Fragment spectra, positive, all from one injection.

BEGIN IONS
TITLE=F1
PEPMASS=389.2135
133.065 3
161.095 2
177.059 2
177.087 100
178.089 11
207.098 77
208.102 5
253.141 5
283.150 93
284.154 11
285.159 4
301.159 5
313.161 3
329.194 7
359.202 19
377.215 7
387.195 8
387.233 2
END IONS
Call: Likely formula C15H28N6O6 ([M+H]+, ion C15H29N6O6+). RT = 5.4 min.
Candidates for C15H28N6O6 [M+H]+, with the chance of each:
- COCN(COC)c1nc(N(COC)COC)nc(N2COC(C)OC2)n1 9%
- COCN(CC=O)c1nc(N(COC)COC)nc(N(COC)COC)n1 6%
- other 85%

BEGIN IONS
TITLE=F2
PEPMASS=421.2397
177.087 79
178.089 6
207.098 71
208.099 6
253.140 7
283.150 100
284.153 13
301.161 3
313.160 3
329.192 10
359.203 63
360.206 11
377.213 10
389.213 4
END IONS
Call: Likely COCOCN(COC)c1nc(N(COC)COC)nc(N(COC)COC)n1 (C16H32N6O7, [M+H]+). Class: Organonitrogen compounds. RT = 5.5 min.
Candidates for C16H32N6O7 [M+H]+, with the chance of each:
- COCOCN(COC)c1nc(N(COC)COC)nc(N(COC)COC)n1 74%
- other 26%

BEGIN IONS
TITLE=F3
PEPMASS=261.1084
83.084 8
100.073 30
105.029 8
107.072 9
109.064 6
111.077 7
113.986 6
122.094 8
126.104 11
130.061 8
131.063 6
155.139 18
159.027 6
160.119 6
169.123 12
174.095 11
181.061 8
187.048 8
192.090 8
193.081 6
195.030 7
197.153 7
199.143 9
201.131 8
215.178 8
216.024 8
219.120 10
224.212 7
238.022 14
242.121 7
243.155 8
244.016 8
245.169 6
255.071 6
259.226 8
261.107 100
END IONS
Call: Ion formula probably C13H18NaO4+. Another ion of the same compound would help confirm this. RT = 5.4 min

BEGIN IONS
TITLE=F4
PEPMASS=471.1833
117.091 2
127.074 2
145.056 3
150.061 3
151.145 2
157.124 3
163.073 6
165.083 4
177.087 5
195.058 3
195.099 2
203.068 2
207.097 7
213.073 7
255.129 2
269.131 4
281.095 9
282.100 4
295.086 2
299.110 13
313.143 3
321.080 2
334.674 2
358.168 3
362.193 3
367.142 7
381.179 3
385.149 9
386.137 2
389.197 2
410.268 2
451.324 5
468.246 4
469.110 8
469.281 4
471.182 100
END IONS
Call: Ion formula probably C20H32NaO11+. The call may need more than this one scan. RT = 5.5 min

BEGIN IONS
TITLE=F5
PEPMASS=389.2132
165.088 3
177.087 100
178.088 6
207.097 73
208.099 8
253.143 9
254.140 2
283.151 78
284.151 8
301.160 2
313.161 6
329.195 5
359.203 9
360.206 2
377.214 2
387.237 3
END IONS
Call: Likely formula C15H28N6O6 ([M+H]+, ion C15H29N6O6+). RT = 5.5 min.
Candidates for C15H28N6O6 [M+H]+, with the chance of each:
- COCN(COC)c1nc(N(COC)COC)nc(N2COC(C)OC2)n1 10%
- COCN(COC)c1nc(N(COC)COC)nc(N(COC)C(C)=O)n1 (in silico) 3%
- other 87%

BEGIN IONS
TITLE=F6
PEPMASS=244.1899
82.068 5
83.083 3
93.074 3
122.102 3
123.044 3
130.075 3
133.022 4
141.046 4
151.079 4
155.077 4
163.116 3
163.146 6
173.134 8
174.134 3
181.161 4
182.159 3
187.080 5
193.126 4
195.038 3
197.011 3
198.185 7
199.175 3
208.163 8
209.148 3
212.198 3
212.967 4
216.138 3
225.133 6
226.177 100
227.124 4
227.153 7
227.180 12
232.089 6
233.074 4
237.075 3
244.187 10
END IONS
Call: Ion formula C13H26NO3+; adduct and structure open. RT = 5.4 min

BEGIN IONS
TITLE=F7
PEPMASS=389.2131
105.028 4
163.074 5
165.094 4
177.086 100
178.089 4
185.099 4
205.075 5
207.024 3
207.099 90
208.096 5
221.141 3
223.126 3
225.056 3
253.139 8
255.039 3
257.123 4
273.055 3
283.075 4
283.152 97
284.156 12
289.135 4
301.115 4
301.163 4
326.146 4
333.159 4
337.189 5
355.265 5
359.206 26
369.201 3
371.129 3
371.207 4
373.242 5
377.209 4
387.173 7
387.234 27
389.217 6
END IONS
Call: Likely formula C15H28N6O6 ([M+H]+, ion C15H29N6O6+). This scan alone may not settle the call. RT = 5.5 min.
Candidates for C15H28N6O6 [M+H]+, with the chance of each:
- COCN(COC)c1nc(N(COC)COC)nc(N2COC(C)OC2)n1 9%
- COCN(COC)c1nc(N(COC)COC)nc(N(COC)C(C)=O)n1 (in silico) 3%
- other 88%

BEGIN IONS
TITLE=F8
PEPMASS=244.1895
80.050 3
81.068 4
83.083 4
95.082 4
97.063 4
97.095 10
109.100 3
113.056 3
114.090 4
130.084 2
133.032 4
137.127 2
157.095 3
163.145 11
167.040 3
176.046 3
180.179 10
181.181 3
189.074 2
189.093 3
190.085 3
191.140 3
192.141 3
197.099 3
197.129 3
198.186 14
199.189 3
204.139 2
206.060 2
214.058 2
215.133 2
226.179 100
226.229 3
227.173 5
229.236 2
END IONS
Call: [M+H]+ of C13H25NO3; a weak lead is N-Undecanoylglycine, CCCCCCCCCCC(=O)NCC(=O)O or something close to it. Class: Carboxylic acids and derivatives. RT = 5.5 min.
Candidates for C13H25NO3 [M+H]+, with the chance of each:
- N-Undecanoylglycine, CCCCCCCCCCC(=O)NCC(=O)O 54%
- other 46%

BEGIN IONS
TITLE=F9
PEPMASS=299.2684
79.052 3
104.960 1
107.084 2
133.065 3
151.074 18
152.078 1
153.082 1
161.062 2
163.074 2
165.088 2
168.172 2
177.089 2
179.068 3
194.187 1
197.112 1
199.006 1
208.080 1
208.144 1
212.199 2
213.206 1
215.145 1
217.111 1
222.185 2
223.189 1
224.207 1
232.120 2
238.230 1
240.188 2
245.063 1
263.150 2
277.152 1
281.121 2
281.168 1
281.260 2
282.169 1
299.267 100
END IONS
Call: Ranked ion formulas (unconfirmed): C17H35N2O2+, score 0.24. RT = 5.4 min

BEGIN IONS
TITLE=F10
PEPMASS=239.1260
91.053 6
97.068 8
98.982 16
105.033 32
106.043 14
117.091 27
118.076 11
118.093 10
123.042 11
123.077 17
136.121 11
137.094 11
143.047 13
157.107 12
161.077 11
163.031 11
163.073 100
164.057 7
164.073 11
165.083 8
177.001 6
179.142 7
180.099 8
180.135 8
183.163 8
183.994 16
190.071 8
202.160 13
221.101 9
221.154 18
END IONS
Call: Ion formula C13H19O4+; adduct and structure open. This scan alone may not settle the call. Some main peaks are unassigned, so the spectrum may be mixed. RT = 5.5 min

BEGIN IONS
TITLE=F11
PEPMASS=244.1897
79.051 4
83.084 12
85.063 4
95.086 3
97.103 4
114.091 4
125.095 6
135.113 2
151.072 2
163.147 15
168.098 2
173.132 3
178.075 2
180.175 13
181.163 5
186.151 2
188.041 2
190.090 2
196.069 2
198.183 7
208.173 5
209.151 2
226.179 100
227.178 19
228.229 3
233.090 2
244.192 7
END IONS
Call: [M+H]+ of C13H25NO3; a weak lead is N-Undecanoylglycine, CCCCCCCCCCC(=O)NCC(=O)O or something close to it. This scan alone may not settle the call. RT = 5.5 min.
Candidates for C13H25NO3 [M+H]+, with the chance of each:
- N-Undecanoylglycine, CCCCCCCCCCC(=O)NCC(=O)O 50%
- other 50%

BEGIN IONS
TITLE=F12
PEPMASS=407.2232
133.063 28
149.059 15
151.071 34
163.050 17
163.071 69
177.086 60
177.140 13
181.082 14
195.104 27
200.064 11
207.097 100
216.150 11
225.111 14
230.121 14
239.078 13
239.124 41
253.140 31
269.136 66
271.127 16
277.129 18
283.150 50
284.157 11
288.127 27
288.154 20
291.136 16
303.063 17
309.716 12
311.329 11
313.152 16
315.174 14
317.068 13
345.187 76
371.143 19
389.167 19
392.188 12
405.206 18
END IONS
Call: Ion formula probably C15H31N6O7+. Another ion of the same compound would help confirm this. RT = 5.5 min

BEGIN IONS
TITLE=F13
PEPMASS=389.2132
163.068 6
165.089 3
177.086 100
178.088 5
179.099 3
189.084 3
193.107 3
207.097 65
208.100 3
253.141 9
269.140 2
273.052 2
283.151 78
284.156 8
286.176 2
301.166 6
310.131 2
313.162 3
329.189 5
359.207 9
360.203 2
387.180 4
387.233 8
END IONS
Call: Likely formula C15H28N6O6 ([M+H]+, ion C15H29N6O6+). RT = 5.5 min.
Candidates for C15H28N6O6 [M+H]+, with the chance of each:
- COCN(COC)c1nc(N(COC)COC)nc(N2COC(C)OC2)n1 9%
- COCN(CC=O)c1nc(N(COC)COC)nc(N(COC)COC)n1 6%
- other 85%

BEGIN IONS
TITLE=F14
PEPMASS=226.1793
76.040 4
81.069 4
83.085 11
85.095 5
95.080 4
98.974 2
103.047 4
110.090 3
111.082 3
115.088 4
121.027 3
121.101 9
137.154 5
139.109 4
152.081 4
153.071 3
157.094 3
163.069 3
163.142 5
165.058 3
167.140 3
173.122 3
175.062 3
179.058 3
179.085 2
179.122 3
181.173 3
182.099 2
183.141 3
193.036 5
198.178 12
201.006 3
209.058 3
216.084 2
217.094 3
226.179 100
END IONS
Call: Ion formula probably C13H24NO2+. This scan alone may not settle the call. RT = 5.5 min

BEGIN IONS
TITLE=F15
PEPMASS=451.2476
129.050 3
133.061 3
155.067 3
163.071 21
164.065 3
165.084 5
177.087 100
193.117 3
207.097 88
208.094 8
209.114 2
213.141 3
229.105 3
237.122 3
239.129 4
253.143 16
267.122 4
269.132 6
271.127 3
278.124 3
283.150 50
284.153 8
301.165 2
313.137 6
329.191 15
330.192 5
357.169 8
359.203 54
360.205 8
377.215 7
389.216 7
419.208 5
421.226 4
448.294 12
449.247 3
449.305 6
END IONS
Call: Ion formula probably C17H35N6O8+. RT = 5.5 min.
Candidates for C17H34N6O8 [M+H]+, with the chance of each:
- COCOCN(COC)c1nc(N(COC)COC)nc(N(COC)COCOC)n1 16%
- other 84%

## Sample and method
Source given for the study: Sediment community
Mass spectrometer: maXis
Sample metadata: extract: ethyl acetate; method: maXis; material: sediment extract
Dataset: Standards and Controls Relating to Belizean Sediment Metabolome Analysis
